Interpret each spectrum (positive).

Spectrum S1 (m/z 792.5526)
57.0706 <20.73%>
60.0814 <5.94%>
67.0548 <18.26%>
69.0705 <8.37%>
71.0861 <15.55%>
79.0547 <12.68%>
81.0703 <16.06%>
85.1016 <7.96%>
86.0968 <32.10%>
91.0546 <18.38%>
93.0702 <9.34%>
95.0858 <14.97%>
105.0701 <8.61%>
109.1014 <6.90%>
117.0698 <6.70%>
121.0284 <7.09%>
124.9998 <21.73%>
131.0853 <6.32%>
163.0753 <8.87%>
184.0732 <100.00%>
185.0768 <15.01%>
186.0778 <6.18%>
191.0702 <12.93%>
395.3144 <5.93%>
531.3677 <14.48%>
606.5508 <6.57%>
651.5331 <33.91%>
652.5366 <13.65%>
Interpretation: Tentative composition C45H79NO8P+. Estimated probability 0.85. RT = 196 s.
Fragment ions: 191.0702: C11H11O3+ | 184.0732: C5H15NO4P+ | 163.0753: C10H11O2+ | 131.0853: C10H11+ | 124.9998: C2H6O4P+ | 121.0284: C7H5O2+ | 117.0698: C9H9+ | 109.1014: C8H13+ | 105.0701: C8H9+ | 95.0858: C7H11+ | 93.0702: C7H9+ | 91.0546: C7H7+ | 86.0968: C5H12N+ | 85.1016: C6H13+ | 81.0703: C6H9+ | 79.0547: C6H7+ | 71.0861: C5H11+ | 69.0705: C5H9+ | 67.0548: C5H7+ | 60.0814: C3H10N+ | 57.0706: C4H9+

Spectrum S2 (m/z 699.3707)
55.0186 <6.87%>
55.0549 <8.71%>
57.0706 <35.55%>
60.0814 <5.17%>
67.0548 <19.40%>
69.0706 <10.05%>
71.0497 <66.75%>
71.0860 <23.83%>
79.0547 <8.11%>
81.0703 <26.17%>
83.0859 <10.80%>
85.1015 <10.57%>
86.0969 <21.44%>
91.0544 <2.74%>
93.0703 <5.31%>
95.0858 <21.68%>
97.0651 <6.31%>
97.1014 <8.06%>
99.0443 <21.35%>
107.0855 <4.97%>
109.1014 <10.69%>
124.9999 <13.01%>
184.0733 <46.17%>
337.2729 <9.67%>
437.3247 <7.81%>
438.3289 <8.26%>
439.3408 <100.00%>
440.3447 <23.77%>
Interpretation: Fragments with one fitting formula: 109.1014 C8H13+, 99.0443 C5H7O2+, 97.1014 C7H13+, 97.0651 C6H9O+, 95.0858 C7H11+, 93.0703 C7H9+, 86.0969 C5H12N+, 85.1015 C6H13+, 83.0859 C6H11+, 81.0703 C6H9+, 79.0547 C6H7+, 71.0860 C5H11+, 71.0497 C4H7O+, 67.0548 C5H7+. Candidate ion formulas, none certain: C41H49F2N4O4+ (score 0.48, explains 87%); C38H50F3N4O5+ (score 0.34, explains 87%). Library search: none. RT = 197 s

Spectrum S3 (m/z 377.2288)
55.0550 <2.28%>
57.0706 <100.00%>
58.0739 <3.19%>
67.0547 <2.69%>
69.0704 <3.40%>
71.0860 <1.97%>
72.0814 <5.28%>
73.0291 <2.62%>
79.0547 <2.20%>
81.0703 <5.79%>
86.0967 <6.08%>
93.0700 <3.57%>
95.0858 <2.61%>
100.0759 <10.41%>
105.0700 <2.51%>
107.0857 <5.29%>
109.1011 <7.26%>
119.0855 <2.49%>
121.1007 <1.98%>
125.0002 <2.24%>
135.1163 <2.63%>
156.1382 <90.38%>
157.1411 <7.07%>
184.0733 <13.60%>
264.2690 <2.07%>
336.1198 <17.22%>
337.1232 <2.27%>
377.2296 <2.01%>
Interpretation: Tentative composition C20H34NaO5+. This ion alone may not settle the call. Much of the strong signal is not assigned to this ion. RT = 200 s

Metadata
Instrument: Q Exactive Plus
Preparation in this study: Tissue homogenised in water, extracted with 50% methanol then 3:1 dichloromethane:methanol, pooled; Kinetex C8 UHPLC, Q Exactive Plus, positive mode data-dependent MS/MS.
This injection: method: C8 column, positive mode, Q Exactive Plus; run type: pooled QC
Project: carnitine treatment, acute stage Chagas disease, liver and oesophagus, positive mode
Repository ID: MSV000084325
